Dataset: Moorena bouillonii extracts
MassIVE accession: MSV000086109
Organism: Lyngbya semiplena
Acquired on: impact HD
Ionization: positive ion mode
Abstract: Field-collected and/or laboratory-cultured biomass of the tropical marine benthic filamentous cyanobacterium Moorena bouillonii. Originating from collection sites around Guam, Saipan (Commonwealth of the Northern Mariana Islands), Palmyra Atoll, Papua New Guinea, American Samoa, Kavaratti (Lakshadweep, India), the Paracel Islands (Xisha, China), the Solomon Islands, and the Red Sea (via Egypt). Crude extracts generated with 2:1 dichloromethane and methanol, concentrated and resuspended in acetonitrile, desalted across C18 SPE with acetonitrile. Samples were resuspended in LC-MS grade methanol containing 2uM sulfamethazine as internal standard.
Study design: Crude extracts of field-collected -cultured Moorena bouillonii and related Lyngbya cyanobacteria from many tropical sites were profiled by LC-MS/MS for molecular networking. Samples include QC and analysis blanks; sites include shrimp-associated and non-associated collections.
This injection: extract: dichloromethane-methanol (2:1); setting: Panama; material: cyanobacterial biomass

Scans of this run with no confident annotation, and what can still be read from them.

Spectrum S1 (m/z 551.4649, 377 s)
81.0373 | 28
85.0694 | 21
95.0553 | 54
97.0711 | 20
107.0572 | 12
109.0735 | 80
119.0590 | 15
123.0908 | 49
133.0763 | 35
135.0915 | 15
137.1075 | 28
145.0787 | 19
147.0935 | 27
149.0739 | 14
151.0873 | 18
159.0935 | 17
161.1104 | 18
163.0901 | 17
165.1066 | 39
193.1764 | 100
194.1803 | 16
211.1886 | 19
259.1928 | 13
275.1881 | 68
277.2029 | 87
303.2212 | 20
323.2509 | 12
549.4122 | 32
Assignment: Small ions: 137.1075 C8H13N2+, 135.0915 C8H11N2+, 133.0763 C8H9N2+.

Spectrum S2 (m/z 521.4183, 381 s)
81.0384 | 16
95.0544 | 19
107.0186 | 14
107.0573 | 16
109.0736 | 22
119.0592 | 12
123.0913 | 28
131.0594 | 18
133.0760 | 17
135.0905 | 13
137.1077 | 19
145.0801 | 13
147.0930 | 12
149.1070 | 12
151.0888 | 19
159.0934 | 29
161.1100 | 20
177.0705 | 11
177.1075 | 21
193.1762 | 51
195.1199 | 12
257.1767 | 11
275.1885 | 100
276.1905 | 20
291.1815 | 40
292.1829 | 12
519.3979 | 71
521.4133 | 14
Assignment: Small ions: 149.1070 C9H13N2+, 137.1077 C8H13N2+, 133.0760 C8H9N2+, 123.0913 C7H11N2+.

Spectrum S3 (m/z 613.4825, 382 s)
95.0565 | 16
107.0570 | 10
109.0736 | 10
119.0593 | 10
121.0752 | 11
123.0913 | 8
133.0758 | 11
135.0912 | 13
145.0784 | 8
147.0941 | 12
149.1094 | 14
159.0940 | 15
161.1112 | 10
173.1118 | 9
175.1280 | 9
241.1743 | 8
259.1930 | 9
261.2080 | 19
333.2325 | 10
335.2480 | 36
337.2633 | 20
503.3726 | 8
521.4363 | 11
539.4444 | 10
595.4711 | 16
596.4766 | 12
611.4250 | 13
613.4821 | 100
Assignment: Mass differences fit H2O to 595.4711. Small ions: 135.0912 C8H11N2+, 133.0758 C8H9N2+, 123.0913 C7H11N2+.

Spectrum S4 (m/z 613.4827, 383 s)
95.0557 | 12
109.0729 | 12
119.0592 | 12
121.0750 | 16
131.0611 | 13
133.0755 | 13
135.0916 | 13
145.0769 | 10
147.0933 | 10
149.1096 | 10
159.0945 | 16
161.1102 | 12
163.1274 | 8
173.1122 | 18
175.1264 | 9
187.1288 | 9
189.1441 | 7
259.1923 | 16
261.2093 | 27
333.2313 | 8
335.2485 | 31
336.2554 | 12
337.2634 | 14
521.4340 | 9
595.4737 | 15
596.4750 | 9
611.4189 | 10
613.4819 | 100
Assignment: Small ions: 135.0916 C8H11N2+, 133.0755 C8H9N2+.

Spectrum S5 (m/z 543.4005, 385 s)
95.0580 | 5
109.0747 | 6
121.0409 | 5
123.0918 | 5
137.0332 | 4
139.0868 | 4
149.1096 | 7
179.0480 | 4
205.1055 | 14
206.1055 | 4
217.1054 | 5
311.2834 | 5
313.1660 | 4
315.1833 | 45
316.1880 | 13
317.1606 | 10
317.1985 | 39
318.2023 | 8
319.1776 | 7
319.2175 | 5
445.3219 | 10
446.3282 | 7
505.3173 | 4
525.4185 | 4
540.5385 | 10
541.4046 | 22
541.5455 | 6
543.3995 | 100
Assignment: Small ions: 139.0868 C7H11N2O+, 123.0918 C7H11N2+.

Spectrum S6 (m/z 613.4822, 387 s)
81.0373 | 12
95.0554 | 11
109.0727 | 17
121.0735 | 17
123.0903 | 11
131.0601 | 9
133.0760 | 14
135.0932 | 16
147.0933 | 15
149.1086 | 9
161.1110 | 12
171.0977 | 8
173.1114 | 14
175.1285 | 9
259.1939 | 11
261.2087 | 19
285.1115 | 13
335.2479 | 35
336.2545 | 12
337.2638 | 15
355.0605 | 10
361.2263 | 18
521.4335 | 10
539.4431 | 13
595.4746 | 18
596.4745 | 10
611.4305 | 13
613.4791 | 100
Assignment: Small ions: 133.0760 C8H9N2+, 131.0601 C8H7N2+.

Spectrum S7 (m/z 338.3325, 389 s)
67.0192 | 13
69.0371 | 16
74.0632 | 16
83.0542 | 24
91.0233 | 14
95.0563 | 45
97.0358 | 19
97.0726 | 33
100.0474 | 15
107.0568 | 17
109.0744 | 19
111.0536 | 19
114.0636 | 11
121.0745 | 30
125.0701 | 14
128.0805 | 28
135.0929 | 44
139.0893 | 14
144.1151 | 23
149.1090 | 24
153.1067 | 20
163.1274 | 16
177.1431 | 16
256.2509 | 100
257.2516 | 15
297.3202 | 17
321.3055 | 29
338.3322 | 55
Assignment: Mass differences fit NH3 to 321.3055.

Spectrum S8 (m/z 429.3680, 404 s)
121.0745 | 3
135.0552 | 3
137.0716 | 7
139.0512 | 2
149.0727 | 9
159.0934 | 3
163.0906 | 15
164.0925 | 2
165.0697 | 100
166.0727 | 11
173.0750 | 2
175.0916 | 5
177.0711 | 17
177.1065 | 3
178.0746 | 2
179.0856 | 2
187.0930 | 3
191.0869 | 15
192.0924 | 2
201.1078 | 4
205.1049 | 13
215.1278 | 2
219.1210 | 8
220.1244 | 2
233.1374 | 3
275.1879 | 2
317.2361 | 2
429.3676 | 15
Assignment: Ranked ion formulas (unconfirmed): C24H49N2O4+ (score 0.13, explains 24%).

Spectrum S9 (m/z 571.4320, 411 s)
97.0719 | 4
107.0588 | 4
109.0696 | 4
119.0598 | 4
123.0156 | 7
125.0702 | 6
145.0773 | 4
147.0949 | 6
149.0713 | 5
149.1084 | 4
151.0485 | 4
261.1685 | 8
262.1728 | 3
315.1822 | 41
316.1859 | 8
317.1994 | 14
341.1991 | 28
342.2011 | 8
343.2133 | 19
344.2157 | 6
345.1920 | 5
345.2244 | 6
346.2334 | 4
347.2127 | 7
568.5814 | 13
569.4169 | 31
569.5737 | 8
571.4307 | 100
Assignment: Small ions: 119.0598 C7H7N2+.

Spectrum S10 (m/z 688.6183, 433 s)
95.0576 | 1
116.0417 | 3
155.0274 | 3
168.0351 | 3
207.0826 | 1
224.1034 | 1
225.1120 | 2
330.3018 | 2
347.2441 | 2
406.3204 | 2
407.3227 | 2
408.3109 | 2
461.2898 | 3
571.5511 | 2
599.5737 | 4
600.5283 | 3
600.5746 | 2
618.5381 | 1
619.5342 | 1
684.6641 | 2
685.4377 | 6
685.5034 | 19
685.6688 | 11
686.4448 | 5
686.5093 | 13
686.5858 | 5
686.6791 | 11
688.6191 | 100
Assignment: Likely inorganic or metal-containing ion. A better scan would help confirm this. Estimated probability 0.78.

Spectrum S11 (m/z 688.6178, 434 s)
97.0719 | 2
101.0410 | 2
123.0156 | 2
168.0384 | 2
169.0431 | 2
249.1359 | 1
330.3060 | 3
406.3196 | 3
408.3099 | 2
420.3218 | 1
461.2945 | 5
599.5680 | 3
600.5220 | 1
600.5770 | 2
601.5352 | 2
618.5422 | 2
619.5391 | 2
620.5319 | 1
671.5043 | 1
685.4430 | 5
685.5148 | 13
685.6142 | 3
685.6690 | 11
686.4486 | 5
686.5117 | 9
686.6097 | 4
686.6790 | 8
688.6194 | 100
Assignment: Likely inorganic or metal-containing ion. A better scan would help confirm this. Estimated probability 0.78.

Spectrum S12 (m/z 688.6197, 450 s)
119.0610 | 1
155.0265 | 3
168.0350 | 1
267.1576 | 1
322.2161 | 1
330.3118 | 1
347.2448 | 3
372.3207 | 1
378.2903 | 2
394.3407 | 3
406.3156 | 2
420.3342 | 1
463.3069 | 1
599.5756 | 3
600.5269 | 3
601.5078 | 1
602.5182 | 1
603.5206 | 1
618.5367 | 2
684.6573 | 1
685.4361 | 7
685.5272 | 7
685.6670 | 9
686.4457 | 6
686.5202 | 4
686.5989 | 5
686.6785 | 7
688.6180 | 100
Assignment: Likely inorganic or metal-containing ion. A better scan would help confirm this. Estimated probability 0.77.

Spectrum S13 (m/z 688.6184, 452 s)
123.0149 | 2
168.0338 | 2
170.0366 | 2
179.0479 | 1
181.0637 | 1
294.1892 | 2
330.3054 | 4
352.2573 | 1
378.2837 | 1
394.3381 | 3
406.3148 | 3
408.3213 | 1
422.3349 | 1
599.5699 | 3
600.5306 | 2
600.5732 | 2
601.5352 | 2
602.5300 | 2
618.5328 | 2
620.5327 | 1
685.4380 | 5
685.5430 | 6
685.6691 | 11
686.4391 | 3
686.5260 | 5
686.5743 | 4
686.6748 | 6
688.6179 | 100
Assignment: Likely inorganic or metal-containing ion. A better scan would help confirm this. Estimated probability 0.77.

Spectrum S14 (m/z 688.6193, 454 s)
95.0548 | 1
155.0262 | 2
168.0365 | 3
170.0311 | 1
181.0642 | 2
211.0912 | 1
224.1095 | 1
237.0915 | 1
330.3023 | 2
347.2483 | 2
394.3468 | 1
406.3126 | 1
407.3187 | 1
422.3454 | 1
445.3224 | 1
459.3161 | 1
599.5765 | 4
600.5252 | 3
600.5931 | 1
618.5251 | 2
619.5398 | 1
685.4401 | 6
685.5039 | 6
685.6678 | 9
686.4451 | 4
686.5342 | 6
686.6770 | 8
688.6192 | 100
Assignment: Likely inorganic or metal-containing ion. A better scan would help confirm this. Estimated probability 0.78.

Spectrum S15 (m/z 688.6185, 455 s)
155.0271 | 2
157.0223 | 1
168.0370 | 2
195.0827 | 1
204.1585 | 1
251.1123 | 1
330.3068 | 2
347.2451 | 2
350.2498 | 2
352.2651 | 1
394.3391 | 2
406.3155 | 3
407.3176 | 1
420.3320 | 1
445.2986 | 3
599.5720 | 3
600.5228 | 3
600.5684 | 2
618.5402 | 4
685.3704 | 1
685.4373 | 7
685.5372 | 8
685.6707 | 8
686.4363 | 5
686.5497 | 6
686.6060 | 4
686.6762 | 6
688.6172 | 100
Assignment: Likely inorganic or metal-containing ion. A better scan would help confirm this. Estimated probability 0.77.

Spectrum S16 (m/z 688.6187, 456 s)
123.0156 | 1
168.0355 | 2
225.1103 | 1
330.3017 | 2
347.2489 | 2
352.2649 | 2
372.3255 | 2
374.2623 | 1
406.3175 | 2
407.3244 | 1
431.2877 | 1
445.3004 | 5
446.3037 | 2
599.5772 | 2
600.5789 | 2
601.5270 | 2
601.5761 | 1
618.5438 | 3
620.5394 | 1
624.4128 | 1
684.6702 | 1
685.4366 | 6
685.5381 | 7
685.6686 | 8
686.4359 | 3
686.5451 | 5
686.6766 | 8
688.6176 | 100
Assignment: Likely inorganic or metal-containing ion. A better scan would help confirm this. Estimated probability 0.78.

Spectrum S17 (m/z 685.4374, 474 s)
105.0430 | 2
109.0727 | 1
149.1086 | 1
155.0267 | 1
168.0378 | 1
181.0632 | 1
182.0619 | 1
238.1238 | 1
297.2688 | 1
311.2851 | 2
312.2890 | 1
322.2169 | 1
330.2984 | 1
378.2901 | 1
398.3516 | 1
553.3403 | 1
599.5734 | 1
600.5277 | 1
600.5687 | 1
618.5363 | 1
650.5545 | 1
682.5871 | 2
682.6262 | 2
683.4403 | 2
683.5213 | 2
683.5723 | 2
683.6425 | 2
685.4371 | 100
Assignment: The ion is C42H63NaO4P+. This ion alone may not settle the call.

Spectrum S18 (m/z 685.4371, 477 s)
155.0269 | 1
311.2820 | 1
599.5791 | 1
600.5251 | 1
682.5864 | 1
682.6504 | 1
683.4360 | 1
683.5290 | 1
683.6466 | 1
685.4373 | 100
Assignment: The ion is C42H63NaO4P+. This ion alone may not settle the call.

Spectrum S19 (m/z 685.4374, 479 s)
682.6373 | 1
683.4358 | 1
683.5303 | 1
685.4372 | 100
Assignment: The ion is C42H63NaO4P+. This ion alone may not settle the call.
